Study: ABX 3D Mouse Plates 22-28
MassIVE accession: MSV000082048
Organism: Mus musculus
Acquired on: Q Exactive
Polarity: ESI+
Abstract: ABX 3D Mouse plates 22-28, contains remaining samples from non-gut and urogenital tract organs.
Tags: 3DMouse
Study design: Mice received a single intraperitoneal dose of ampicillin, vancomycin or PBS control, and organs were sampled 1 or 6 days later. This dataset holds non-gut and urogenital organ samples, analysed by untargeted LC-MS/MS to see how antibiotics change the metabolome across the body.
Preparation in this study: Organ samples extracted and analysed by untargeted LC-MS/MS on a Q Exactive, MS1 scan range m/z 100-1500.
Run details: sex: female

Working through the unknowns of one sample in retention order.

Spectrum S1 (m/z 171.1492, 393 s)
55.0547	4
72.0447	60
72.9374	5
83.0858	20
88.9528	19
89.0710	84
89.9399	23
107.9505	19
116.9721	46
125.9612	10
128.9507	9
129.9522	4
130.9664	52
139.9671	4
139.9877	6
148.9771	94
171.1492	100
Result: Tentative composition C9H19N2O+.

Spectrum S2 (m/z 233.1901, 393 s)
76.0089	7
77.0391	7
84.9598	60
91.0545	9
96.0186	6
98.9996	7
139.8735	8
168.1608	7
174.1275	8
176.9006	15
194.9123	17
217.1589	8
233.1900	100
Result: The ion is C16H25O+. A better scan would help confirm this.

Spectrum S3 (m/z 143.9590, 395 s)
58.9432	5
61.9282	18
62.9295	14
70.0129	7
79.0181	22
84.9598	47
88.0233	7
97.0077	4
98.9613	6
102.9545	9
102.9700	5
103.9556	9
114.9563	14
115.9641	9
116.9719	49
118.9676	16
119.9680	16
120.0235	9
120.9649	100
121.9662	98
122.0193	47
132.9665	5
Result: Reads as inorganic or metal-containing ion. Estimated probability 0.80.

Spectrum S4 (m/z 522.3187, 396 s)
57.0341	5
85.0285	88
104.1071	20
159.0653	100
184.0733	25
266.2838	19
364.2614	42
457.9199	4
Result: A weak lead: PE O-20:2;O, C25H48NO8P, [M+H]+. Estimated probability 0.91.
Peaks: m/z 57.0341 C3H5O+ | m/z 85.0285 C4H5O2+ | m/z 104.1071 C5H14NO+ | m/z 159.0653 C7H11O4+ | m/z 184.0733 C5H15NO4P+ | m/z 266.2838 C18H36N+ | m/z 364.2614 C18H39NO4P+

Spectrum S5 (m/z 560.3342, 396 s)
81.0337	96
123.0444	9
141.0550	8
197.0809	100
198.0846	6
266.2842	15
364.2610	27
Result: Tentative composition C28H51NO8P+. Another ion of the same compound would help confirm this. Estimated probability 0.56.
Peaks: m/z 81.0337 C5H5O+ | m/z 123.0444 C7H7O2+ | m/z 141.0550 C7H9O3+ | m/z 197.0809 C10H13O4+ | m/z 266.2842 C18H36N+ | m/z 364.2610 C18H39NO4P+

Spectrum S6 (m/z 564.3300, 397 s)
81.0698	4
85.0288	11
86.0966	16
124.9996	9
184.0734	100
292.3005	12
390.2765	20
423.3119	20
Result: Tentative composition C27H51NO9P+. Class: Glycerophospholipids. Estimated probability 0.76.
Peaks: m/z 81.0698 C6H9+ | m/z 85.0288 C4H5O2+ | m/z 86.0966 C5H12N+ | m/z 124.9996 C2H6O4P+ | m/z 184.0734 C5H15NO4P+ | m/z 292.3005 C20H38N+ | m/z 390.2765 C20H41NO4P+ | m/z 423.3119 C25H43O5+

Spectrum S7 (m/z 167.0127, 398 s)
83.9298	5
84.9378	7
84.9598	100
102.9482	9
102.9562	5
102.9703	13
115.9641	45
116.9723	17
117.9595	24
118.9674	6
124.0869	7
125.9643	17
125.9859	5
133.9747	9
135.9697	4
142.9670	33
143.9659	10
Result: Reads as inorganic or metal-containing ion. Estimated probability 0.80.

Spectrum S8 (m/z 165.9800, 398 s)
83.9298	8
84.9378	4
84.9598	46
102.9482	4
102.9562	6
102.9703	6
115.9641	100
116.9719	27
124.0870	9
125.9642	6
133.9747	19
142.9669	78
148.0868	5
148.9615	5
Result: Reads as inorganic or metal-containing ion. Estimated probability 0.80.

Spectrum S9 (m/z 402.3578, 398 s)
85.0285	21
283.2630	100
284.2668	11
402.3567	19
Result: Tentative composition C23H48NO4+. Estimated probability 0.63.
Peaks: m/z 85.0285 C4H5O2+ | m/z 283.2630 C18H35O2+ | m/z 402.3567 C23H48NO4+ precursor

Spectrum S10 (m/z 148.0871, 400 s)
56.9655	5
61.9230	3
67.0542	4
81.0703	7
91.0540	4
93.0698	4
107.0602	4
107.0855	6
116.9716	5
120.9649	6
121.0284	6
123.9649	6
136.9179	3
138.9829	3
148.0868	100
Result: Tentative composition C8H10N3+.

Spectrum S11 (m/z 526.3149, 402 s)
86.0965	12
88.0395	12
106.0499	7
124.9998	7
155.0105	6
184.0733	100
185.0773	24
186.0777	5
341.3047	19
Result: A weak lead: LPS 18:0, C24H48NO9P, [M+H]+. Estimated probability 0.55.
Peaks: m/z 86.0965 C5H12N+ | m/z 88.0395 C3H6NO2+ | m/z 106.0499 C3H8NO3+ | m/z 124.9998 C2H6O4P+ | m/z 155.0105 C3H8O5P+ | m/z 184.0733 C5H15NO4P+ | m/z 341.3047 C21H41O3+

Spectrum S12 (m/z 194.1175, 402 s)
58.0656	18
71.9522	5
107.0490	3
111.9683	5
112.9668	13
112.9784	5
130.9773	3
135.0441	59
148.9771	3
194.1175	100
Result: [M]+ of C11H16NO2; best candidate, uncertain: (4-carboxyphenyl)methyl-trimethylazanium, C[N+](C)(C)Cc1ccc(C(=O)O)cc1. Estimated probability 0.53.
Peaks: m/z 58.0656 C3H8N+ | m/z 107.0490 C7H7O+ (C4H9NO lost) | m/z 135.0441 C8H7O2+ (C3H9N lost) | m/z 194.1175 C11H16NO2+ precursor
Chance of each structure for C11H16NO2 [M]+: (4-carboxyphenyl)methyl-trimethylazanium, C[N+](C)(C)Cc1ccc(C(=O)O)cc1, p=0.53 | not listed, p=0.47

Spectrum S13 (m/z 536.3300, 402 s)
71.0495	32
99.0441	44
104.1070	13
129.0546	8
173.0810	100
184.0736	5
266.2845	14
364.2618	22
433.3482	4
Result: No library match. No confident formula. Fragments with one fitting formula: 129.0546 C6H9O3+, 104.1070 C5H14NO+, 99.0441 C5H7O2+, 71.0495 C4H7O+.

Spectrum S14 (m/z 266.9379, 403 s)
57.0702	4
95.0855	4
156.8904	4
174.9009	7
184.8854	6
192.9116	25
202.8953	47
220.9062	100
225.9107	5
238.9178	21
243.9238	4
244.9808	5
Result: Reads as inorganic or metal-containing ion. Estimated probability 0.80.

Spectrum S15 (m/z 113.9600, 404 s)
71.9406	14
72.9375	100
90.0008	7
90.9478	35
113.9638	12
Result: Reads as inorganic or metal-containing ion. Estimated probability 0.80.

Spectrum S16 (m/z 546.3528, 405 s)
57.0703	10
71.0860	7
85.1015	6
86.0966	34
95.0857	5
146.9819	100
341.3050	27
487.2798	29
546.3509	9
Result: Ion C26H54NNaO7P+, likely [M+Na]+ of C26H54NO7P; structure open. Class: Glycerophospholipids. Estimated probability 1.00.
Peaks: m/z 57.0703 C4H9+ | m/z 71.0860 C5H11+ | m/z 85.1015 C6H13+ | m/z 86.0966 C5H12N+ | m/z 95.0857 C7H11+ | m/z 146.9819 C2H5NaO4P+ | m/z 341.3050 C21H41O3+ | m/z 487.2798 C23H45NaO7P+ (C3H9N lost) | m/z 546.3509 C26H54NNaO7P+ precursor
